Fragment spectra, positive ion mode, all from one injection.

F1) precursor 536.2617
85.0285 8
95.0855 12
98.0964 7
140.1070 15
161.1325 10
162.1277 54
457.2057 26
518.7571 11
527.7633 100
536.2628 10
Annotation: Fragments with one fitting formula: 162.1277 C11H16N+, 161.1325 C12H17+, 140.1070 C8H14NO+, 98.0964 C6H12N+, 95.0855 C7H11+, 85.0285 C4H5O2+. No confident formula. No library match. RT = 8.3 min

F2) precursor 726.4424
73.0287 10 C3H5O2+
85.0286 5 C4H5O2+
95.0855 4 C7H11+
98.0964 6 C6H12N+
140.1070 20 C8H14NO+
161.1326 6 C12H17+
162.1278 48 C11H16N+
255.2102 5 C19H27+
708.4325 18 C38H62NO11+ loss of H2O
726.4428 100 C38H64NO12+ precursor
Annotation: Ion C38H64NO12+, likely [M+H]+ of C38H63NO12; structure open. Likely class: Steroids and steroid derivatives. Estimated probability 0.83. RT = 8.3 min

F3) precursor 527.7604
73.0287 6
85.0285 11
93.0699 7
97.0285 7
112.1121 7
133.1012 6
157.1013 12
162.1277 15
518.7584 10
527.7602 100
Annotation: Fragments with one fitting formula: 162.1277 C11H16N+, 157.1013 C12H13+, 133.1012 C10H13+, 112.1121 C7H14N+, 97.0285 C5H5O2+, 93.0699 C7H9+, 85.0285 C4H5O2+, 73.0287 C3H5O2+. No confident formula. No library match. RT = 8.4 min

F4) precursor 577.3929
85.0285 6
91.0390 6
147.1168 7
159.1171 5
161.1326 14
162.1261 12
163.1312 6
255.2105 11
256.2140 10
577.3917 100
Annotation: Ion C33H54NO7+, likely [M+H]+ of C33H53NO7; structure open. Likely class: Steroids and steroid derivatives. What was isolated is the M+1 isotope of that ion. Estimated probability 0.83. RT = 8.4 min

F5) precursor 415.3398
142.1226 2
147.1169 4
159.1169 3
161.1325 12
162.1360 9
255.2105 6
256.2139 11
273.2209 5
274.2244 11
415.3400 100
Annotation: Ion C27H44NO2+, likely [M+H]+ of C27H43NO2; structure open. What was isolated is the M+1 isotope of that ion. Estimated probability 0.74. RT = 8.4 min

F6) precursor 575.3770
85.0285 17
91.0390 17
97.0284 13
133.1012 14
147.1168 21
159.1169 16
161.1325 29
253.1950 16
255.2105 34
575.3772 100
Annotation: Fragments with one fitting formula: 161.1325 C12H17+, 159.1169 C12H15+, 147.1168 C11H15+, 133.1012 C10H13+, 97.0284 C5H5O2+, 91.0390 C3H7O3+, 85.0285 C4H5O2+. No confident formula. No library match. RT = 8.4 min

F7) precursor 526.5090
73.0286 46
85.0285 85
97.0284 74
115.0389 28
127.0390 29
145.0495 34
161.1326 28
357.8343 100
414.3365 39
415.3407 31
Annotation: Fragments with one fitting formula: 161.1326 C12H17+, 127.0390 C6H7O3+, 115.0389 C5H7O3+, 97.0284 C5H5O2+, 85.0285 C4H5O2+, 73.0286 C3H5O2+. No confident formula. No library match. RT = 8.4 min

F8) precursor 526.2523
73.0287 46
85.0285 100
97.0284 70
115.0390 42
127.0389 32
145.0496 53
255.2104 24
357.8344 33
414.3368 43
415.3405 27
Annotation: Fragments with one fitting formula: 145.0496 C6H9O4+, 127.0389 C6H7O3+, 115.0390 C5H7O3+, 97.0284 C5H5O2+, 85.0285 C4H5O2+, 73.0287 C3H5O2+. Formula candidates: C26H37N3NaO7+ (score 0.10, explains 80%). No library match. RT = 8.4 min

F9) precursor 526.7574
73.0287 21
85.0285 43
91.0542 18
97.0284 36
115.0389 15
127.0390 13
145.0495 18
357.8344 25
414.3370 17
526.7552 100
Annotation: Fragments with one fitting formula: 127.0390 C6H7O3+, 115.0389 C5H7O3+, 97.0284 C5H5O2+, 91.0542 C7H7+, 85.0285 C4H5O2+, 73.0287 C3H5O2+. No confident formula. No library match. RT = 8.5 min

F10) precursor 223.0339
81.0334 4 C5H5O+
91.0542 5
97.0284 28 C5H5O2+
115.0366 21 C3H8NaO3+
119.0492 4
125.0235 4
127.0389 9
165.0913 4
176.9924 5 C3H7NaO5P+ loss of C2H6O
223.0345 100 C5H13NaO6P+ precursor
Annotation: Ion C5H13NaO6P+, likely [M+Na]+ of C5H13O6P; structure open. Estimated probability 0.87. RT = 8.5 min.
Chance of each structure for C5H13O6P [M+Na]+: 2,3-dihydroxypropyl ethyl hydrogen phosphate, CCOP(=O)(O)OCC(O)CO (19%) | 1,3-dihydroxypropan-2-yl ethyl hydrogen phosphate, CCOP(=O)(O)OC(CO)CO (11%) | none of these (70%)

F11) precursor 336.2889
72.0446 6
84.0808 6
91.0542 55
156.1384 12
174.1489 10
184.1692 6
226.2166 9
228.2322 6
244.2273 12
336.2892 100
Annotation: Formula candidates: C21H38NO2+ (score 0.77, explains 90%). Under C21H38NO2+: main product ions: 244.2273 C14H30NO2+, 228.2322 C14H30NO+, 226.2166 C14H28NO+, 184.1692 C11H22NO+, 174.1489 C9H20NO2+, 156.1384 C9H18NO+, 91.0542 C7H7+, 84.0808 C5H10N+, 72.0446 C3H6NO+. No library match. RT = 8.5 min

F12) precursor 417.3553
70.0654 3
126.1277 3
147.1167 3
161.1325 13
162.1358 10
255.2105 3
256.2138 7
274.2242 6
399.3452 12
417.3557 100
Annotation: [M+H]+ of C27H45NO2; best candidate, uncertain: Tomatidine, CC1CCC2(NC1)OC1CC3C4CCC5CC(O)CCC5(C)C4CCC3(C)C1C2C. What was isolated is the M+1 isotope of that ion. Estimated probability 0.53. RT = 8.5 min

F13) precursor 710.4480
70.0655 6 C4H8N+
73.0287 14 C3H5O2+
85.0285 5 C4H5O2+
97.0284 6 C5H5O2+
126.1278 7 C8H16N+
147.1168 7 C11H15+
161.1326 15 C12H17+
255.2106 11 C19H27+
692.4367 9 C38H62NO10+ loss of H2O
710.4478 100 C38H64NO11+ precursor
Annotation: Tentatively CC1CCC2(NC1)OC1CC3C4CCC5CC(OC6OC(CO)C(OC7OCC(O)C(O)C7O)C(O)C6O)CCC5(C)C4CCC3(C)C1C2C or a related isomer (C38H63NO11, [M+H]+). Estimated probability 0.51. RT = 8.6 min.
Chance of each structure for C38H63NO11 [M+H]+: CC1CCC2(NC1)OC1CC3C4CCC5CC(OC6OC(CO)C(OC7OCC(O)C(O)C7O)C(O)C6O)CCC5(C)C4CCC3(C)C1C2C (33%) | CC1CCC2(NC1)OC1CC3C4CCC5CC(OC6OC(CO)C(O)C(OC7OCC(O)C(O)C7O)C6O)CCC5(C)C4CCC3(C)C1C2C (4%) | CC1CCC2(NC1)OC1CC3C4CCC5CC(OC6OC(COC7OCC(O)C(O)C7O)C(O)C(O)C6O)CCC5(C)C4CCC3(C)C1C2C (3%) | none of these (60%)

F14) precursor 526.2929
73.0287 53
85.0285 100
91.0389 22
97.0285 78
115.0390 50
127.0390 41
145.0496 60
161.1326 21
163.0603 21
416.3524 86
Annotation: Fragments with one fitting formula: 163.0603 C6H11O5+, 161.1326 C12H17+, 145.0496 C6H9O4+, 127.0390 C6H7O3+, 115.0390 C5H7O3+, 97.0285 C5H5O2+, 91.0389 C3H7O3+, 85.0285 C4H5O2+, 73.0287 C3H5O2+. No confident formula. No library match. RT = 8.6 min

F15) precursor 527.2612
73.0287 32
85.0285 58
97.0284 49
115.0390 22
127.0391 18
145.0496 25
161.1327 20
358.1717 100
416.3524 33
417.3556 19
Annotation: Fragments with one fitting formula: 161.1327 C12H17+, 145.0496 C6H9O4+, 127.0391 C6H7O3+, 115.0390 C5H7O3+, 97.0284 C5H5O2+, 85.0285 C4H5O2+, 73.0287 C3H5O2+. No confident formula. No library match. RT = 8.6 min

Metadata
Sample origin: Solanum lycopersicum
Mass spectrometer: Q Exactive
Extract: methanol-water (1:1)
Material: Seedling
Time: 48h
Method: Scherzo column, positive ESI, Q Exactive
Dataset: Tomato Endophyte Positive Mode
Repository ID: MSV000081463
